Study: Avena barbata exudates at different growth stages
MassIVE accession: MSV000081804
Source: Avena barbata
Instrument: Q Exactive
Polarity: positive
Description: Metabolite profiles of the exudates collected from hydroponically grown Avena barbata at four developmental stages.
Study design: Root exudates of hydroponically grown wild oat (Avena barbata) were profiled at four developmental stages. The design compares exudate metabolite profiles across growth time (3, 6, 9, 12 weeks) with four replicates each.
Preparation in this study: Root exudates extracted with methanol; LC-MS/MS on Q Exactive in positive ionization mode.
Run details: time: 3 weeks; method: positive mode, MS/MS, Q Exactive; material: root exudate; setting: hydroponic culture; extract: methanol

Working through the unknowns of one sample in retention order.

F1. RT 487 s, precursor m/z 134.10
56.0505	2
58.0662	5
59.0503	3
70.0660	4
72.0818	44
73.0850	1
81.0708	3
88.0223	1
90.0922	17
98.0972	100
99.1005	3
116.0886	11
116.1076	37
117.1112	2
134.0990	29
Low-mass fragments fit 72.0818 C4H10N+. No confident formula. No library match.

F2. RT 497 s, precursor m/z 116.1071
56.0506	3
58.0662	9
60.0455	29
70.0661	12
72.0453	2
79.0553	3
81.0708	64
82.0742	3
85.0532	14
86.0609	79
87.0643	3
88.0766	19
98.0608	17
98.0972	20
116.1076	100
Low-mass fragments fit 98.0972 C6H12N+, 88.0766 C4H10NO+, 86.0609 C4H8NO+, 70.0661 C4H8N+. No confident formula. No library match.

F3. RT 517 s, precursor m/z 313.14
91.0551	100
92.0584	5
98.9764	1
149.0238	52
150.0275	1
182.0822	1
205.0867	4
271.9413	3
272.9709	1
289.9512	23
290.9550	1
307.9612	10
Low-mass fragments fit 91.0551 C7H7+. No confident formula. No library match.
